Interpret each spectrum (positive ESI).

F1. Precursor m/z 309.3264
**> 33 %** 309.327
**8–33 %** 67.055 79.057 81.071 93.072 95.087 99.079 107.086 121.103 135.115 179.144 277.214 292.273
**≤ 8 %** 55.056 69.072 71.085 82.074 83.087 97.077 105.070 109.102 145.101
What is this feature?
Small ions: 109.102 C8H13+, 107.086 C8H11+, 97.077 C5H9N2+, 95.087 C7H11+, 83.087 C6H11+, 81.071 C6H9+, 71.085 C5H11+, 67.055 C5H7+, 55.056 C4H7+. RT 7.8 min.

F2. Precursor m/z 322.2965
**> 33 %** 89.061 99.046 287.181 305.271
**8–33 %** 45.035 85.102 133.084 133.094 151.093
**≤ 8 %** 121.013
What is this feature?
Likely formula C17H36O4 ([M+NH4]+, ion C17H40NO4+). Some main peaks are unassigned, so the spectrum may be mixed. RT 7.8 min.

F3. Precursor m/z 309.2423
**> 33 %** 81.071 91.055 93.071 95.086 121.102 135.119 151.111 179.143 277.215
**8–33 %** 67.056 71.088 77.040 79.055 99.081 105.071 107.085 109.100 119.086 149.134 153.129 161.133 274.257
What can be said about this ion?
Tentatively the lipid FA 18:3;O methyl ester (C19H32O3, [M+H]+). Estimated probability 0.62. RT 7.8 min.
Peaks:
- m/z 77.040 C6H5+
- m/z 79.055 C6H7+
- m/z 81.071 C6H9+
- m/z 91.055 C7H7+
- m/z 93.071 C7H9+
- m/z 95.086 C7H11+
- m/z 99.081 C6H11O+
- m/z 105.071 C8H9+
- m/z 107.085 C8H11+
- m/z 109.100 C8H13+
- m/z 119.086 C9H11+
- m/z 121.102 C9H13+
- m/z 149.134 C11H17+
- m/z 151.111 C10H15O+
- m/z 153.129 C10H17O+
- m/z 161.133 C12H17+
- m/z 179.143 C12H19O+
- m/z 277.215 C18H29O2+ loss of CH4O

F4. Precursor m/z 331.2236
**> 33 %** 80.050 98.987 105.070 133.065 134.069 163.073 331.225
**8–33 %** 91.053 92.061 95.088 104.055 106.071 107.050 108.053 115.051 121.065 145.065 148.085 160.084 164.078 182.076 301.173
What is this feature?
Likely formula C19H32O3 ([M+Na]+, ion C19H32NaO3+). Another ion of the same compound would help confirm this. Estimated probability 0.76. RT 7.8 min.
Peaks:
- m/z 105.070 C8H9+
- m/z 107.050 C7H7O+
- m/z 121.065 C8H9O+
- m/z 133.065 C9H9O+
- m/z 145.065 C10H9O+
- m/z 163.073 C8H12NaO2+
- m/z 331.225 C19H32NaO3+ precursor

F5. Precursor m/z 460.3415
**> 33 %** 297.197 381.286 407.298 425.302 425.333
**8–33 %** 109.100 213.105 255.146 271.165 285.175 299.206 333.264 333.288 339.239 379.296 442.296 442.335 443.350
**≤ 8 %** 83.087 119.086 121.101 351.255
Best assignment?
Tentative composition C28H46NO4+. Estimated probability 0.84. RT 7.8 min.
Peaks:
- m/z 109.100 C8H13+
- m/z 119.086 C9H11+
- m/z 121.101 C9H13+
- m/z 351.255 C21H35O4+
- m/z 379.296 C27H39O+ loss of CH7NO3
- m/z 407.298 C28H39O2+ loss of 2 H2O + NH3
- m/z 425.302 C28H41O3+ loss of H2O + NH3
- m/z 442.335 C28H44NO3+ loss of H2O

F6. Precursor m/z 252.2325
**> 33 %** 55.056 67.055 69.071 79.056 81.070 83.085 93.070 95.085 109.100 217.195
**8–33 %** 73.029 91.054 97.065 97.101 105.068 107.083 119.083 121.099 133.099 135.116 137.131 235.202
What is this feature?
Tentatively the lipid FA 16:2 amide (C16H29NO, [M+H]+). Estimated probability 0.53. RT 7.8 min.
Peaks:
- m/z 55.056 C4H7+
- m/z 67.055 C5H7+
- m/z 69.071 C5H9+
- m/z 81.070 C6H9+
- m/z 83.085 C6H11+
- m/z 91.054 C7H7+
- m/z 93.070 C7H9+
- m/z 95.085 C7H11+
- m/z 97.065 C6H9O+
- m/z 97.101 C7H13+
- m/z 105.068 C8H9+
- m/z 109.100 C8H13+
- m/z 135.116 C10H15+
- m/z 137.131 C10H17+
- m/z 217.195 C16H25+ loss of H2O + NH3

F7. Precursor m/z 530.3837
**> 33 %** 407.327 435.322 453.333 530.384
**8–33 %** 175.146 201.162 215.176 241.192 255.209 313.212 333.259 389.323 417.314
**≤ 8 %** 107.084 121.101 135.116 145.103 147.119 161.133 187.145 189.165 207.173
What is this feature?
Likely formula C32H48O5 ([M+NH4]+, ion C32H52NO5+). This scan alone may not settle the call. Estimated probability 0.78. RT 7.8 min.
Peaks:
- m/z 121.101 C9H13+
- m/z 135.116 C10H15+
- m/z 145.103 C11H13+
- m/z 161.133 C12H17+
- m/z 189.165 C14H21+
- m/z 201.162 C15H21+
- m/z 207.173 C14H23O+
- m/z 255.209 C19H27+
- m/z 417.314 C30H41O+
- m/z 435.322 C30H43O2+ loss of C2H9NO3
- m/z 453.333 C30H45O3+ loss of C2H7NO2
- m/z 530.384 C32H52NO5+ precursor

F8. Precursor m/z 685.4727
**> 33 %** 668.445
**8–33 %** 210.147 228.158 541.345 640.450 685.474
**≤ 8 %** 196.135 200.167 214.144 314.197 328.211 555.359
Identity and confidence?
[M+NH4]+ of C35H61N3O9; a weak lead is CCC(C)C1C(=O)OC(C(C)C)C(=O)N(C)C(CC(C)C)C(=O)OC(C(C)C)C(=O)N(C)C(C(C)C)C(=O)OC(C(C)C)C(=O)N1C or something close to it. Class: Peptidomimetics. Estimated probability 0.52. RT 7.8 min.
Peaks:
- m/z 214.144 C11H20NO3+
- m/z 314.197 C16H28NO5+
- m/z 541.345 C28H49N2O8+
- m/z 555.359 C29H51N2O8+
- m/z 640.450 C34H62N3O8+ loss of CH3NO
- m/z 668.445 C35H62N3O9+ loss of NH3
- m/z 685.474 C35H65N4O9+ precursor
Candidates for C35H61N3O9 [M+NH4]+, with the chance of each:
- Enniatin A1, CCC(C)C1C(=O)OC(C(C)C)C(=O)N(C)C(C(C)CC)C(=O)OC(C(C)C)C(=O)N(C)C(C(C)C)C(=O)OC(C(C)C)C(=O)N1C: 7%
- CCC(C)C1C(=O)OC(C(C)C)C(=O)N(C)C(CC(C)C)C(=O)OC(C(C)C)C(=O)N(C)C(C(C)C)C(=O)OC(C(C)C)C(=O)N1C: 7%
- CCC(C)C1OC(=O)C(C(C)C)N(C)C(=O)C(C(C)C)OC(=O)C(CC(C)C)N(C)C(=O)C(C(C)C)OC(=O)C(C(C)C)N(C)C1=O: 5%
- CCC(C)C1OC(=O)C(C(C)C)N(C)C(=O)C(C(C)C)OC(=O)C(C(C)C)N(C)C(=O)C(C(C)C)OC(=O)C(CC(C)C)N(C)C1=O: 5%
- other: 76%

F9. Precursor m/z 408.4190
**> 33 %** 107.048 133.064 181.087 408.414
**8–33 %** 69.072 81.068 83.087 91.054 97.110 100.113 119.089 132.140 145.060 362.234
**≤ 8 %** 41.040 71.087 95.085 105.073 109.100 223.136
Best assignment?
Ranked ion formulas (unconfirmed): C27H54NO+, score 0.66. If right, neutral C27H53NO, [M+H]+. Assuming C27H54NO+: main product ions: 132.140 C7H18NO+, 109.100 C8H13+, 100.113 C6H14N+, 95.085 C7H11+, 91.054 C7H7+, 41.040 C3H5+. RT 7.8 min.

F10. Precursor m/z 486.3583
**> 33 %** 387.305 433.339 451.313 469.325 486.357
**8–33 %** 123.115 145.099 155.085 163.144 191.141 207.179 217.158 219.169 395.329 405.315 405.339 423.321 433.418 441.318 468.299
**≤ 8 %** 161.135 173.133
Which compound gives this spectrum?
Tentative composition C30H48NO4+. This scan alone may not settle the call. RT 7.8 min.

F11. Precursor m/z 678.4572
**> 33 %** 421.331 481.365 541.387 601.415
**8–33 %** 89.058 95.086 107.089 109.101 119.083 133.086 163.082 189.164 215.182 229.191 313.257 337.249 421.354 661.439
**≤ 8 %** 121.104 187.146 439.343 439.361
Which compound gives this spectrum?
Tentative composition C38H64NO9+. Estimated probability 0.60. RT 7.8 min.
Peaks:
- m/z 95.086 C7H11+
- m/z 109.101 C8H13+
- m/z 187.146 C14H19+
- m/z 189.164 C14H21+
- m/z 421.331 C26H45O4+
- m/z 421.354 C23H49O6+
- m/z 439.343 C26H47O5+
- m/z 439.361 C30H47O2+
- m/z 481.365 C32H49O3+
- m/z 541.387 C34H53O5+
- m/z 601.415 C36H57O7+ loss of C2H7NO2
Candidates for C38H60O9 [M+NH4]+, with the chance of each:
- Tsugarioside a, CC(=O)OC1CCC2(C)C3=C(CCC2C1(C)C)C1(C)CCC(C(CCC=C(C)C)C(=O)OC2OC(CO)C(O)C(O)C2O)C1(C)CC3: 15%
- CC(=O)OC1CCC2(C)C3=C(CCC2C1(C)C)C1(C)CCC(C(C=CCC(C)C)C(=O)OC2OC(CO)C(O)C(O)C2O)C1(C)CC3: 4%
- other: 81%

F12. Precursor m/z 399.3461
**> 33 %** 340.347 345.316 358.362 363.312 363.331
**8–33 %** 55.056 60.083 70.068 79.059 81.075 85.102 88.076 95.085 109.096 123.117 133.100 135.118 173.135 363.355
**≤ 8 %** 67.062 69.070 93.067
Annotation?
Neutral losses: 3 H2O to 345.316. Small ions: 123.117 C9H15+, 88.076 C4H10NO+, 85.102 C6H13+, 69.070 C5H9+, 55.056 C4H7+. RT 7.8 min.

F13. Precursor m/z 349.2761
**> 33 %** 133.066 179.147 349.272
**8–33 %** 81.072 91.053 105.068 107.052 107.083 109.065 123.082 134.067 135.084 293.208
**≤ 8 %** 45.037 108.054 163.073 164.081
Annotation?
Tentative composition C22H37O3+. This scan alone may not settle the call. RT 7.9 min.

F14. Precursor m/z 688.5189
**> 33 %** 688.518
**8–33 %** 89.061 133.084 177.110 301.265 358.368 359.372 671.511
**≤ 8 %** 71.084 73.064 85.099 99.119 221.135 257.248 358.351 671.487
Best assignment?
Tentative composition C34H74NO12+. This scan alone may not settle the call. RT 7.9 min.

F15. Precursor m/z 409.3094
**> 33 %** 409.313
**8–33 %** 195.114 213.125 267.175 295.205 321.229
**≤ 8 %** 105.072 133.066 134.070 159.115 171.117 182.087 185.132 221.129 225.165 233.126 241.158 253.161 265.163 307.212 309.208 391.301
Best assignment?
Tentative composition C28H41O2+. RT 7.9 min.

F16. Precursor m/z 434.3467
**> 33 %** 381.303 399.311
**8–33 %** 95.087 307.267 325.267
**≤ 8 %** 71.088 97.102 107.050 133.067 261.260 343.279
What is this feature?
Probably MG 20:1;O2, C23H44O6, as [M+NH4]+. Estimated probability 0.87. RT 7.9 min.
Peaks:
- m/z 95.087 C7H11+
- m/z 97.102 C7H13+
- m/z 107.050 C7H7O+
- m/z 381.303 C23H41O4+ loss of 2 H2O + NH3
- m/z 399.311 C23H43O5+ loss of H2O + NH3

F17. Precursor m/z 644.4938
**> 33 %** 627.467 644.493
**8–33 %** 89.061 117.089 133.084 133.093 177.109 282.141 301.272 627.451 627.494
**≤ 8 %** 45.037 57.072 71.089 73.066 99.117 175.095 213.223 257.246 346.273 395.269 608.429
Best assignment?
[M+NH4]+ of C32H66O11; a weak lead is CCCCCCCCCCCCOCCOCCOCCOCCOCCOCCOCCOCCOCCOCCO or something close to it. RT 7.9 min.

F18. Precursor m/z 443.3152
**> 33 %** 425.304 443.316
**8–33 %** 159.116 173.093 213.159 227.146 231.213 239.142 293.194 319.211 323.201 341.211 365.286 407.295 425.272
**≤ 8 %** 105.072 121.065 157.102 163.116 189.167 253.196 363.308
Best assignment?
Tentative composition C28H43O4+. Estimated probability 0.87. RT 7.9 min.
Peaks:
- m/z 121.065 C8H9O+
- m/z 157.102 C12H13+
- m/z 159.116 C12H15+
- m/z 239.142 C17H19O+
- m/z 253.196 C19H25+
- m/z 341.211 C22H29O3+
- m/z 363.308 C27H39+ loss of CH4O4
- m/z 365.286 C26H37O+ loss of C2H6O3
- m/z 407.295 C28H39O2+ loss of 2 H2O
- m/z 425.304 C28H41O3+ loss of H2O
- m/z 443.316 C28H43O4+ precursor

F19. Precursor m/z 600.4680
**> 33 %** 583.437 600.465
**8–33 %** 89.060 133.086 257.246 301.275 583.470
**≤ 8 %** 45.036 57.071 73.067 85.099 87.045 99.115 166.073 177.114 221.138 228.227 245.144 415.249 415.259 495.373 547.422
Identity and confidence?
Likely Polidocanol, CCCCCCCCCCCCOCCOCCOCCOCCOCCOCCOCCOCCOCCO or a close isomer (C30H62O10, [M+NH4]+). Estimated probability 0.77. RT 7.9 min.
Peaks:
- m/z 57.071 C4H9+
- m/z 87.045 C4H7O2+
- m/z 89.060 C4H9O2+
- m/z 133.086 C6H13O3+
- m/z 177.114 C8H17O4+
- m/z 221.138 C10H21O5+
- m/z 257.246 C16H33O2+
- m/z 301.275 C18H37O3+
- m/z 547.422 C30H59O8+ loss of 2 H2O + NH3
- m/z 583.437 C30H63O10+ loss of NH3
- m/z 600.465 C30H66NO10+ precursor
Candidates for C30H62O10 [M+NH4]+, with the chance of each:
- Polidocanol, CCCCCCCCCCCCOCCOCCOCCOCCOCCOCCOCCOCCOCCO: 77%
- other: 23%

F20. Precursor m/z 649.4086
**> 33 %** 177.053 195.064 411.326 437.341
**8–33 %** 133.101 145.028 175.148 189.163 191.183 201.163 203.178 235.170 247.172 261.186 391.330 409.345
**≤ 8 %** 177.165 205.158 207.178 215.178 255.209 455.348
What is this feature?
[M+H]+ of C40H56O7; a weak lead is Eucalyptolic acid, COc1cc(C=CC(=O)OC2C(O)CC3(C)C(CCC4(C)C3CC=C3C5CC(C)(C)CCC5(C(=O)O)CCC34C)C2(C)C)ccc1O or something close to it. Estimated probability 0.52. RT 8.0 min.
Peaks:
- m/z 133.101 C10H13+
- m/z 145.028 C9H5O2+
- m/z 175.148 C13H19+
- m/z 177.053 C10H9O3+
- m/z 177.165 C13H21+
- m/z 189.163 C14H21+
- m/z 195.064 C10H11O4+
- m/z 201.163 C15H21+
- m/z 203.178 C15H23+
- m/z 205.158 C14H21O+
- m/z 215.178 C16H23+
- m/z 235.170 C15H23O2+
- m/z 247.172 C16H23O2+
- m/z 255.209 C19H27+
- m/z 261.186 C17H25O2+
- m/z 409.345 C29H45O+
- m/z 411.326 C28H43O2+
- m/z 437.341 C30H45O2+

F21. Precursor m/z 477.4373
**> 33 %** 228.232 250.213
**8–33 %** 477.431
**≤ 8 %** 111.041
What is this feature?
Likely Tetradecanamide, CCCCCCCCCCCCCC(N)=O or a close isomer (C14H29NO, [2M+Na]+). Another ion of the same compound would help confirm this. Estimated probability 0.86. RT 8.0 min.
Peaks:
- m/z 111.041 C4H8NaO2+
- m/z 228.232 C14H30NO+
- m/z 250.213 C14H29NNaO+

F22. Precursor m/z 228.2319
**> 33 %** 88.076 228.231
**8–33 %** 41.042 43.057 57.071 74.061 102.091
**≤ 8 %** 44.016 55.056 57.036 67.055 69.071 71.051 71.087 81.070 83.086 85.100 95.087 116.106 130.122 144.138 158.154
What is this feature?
Likely Tetradecanamide, CCCCCCCCCCCCCC(N)=O or a close isomer (C14H29NO, [M+H]+). Estimated probability 0.89. RT 8.0 min.
Peaks:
- m/z 67.055 C5H7+
- m/z 69.071 C5H9+
- m/z 71.051 C4H7O+
- m/z 71.087 C5H11+
- m/z 74.061 C3H8NO+
- m/z 81.070 C6H9+
- m/z 83.086 C6H11+
- m/z 85.100 C6H13+
- m/z 88.076 C4H10NO+
- m/z 95.087 C7H11+
- m/z 102.091 C5H12NO+
- m/z 116.106 C6H14NO+
- m/z 130.122 C7H16NO+ loss of C7H14
- m/z 144.138 C8H18NO+ loss of C6H12
- m/z 158.154 C9H20NO+ loss of C5H10
- m/z 228.231 C14H30NO+ precursor
Candidates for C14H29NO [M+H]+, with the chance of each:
- Tetradecanamide, CCCCCCCCCCCCCC(N)=O: 89%
- other: 11%

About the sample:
Source given for the study: unidentified soil organisms
Mass spectrometer: TripleTOF 5600
Sample metadata: material: soil; method: positive mode, TripleTOF 5600
Project: Nitrogen deposition soil samples
MassIVE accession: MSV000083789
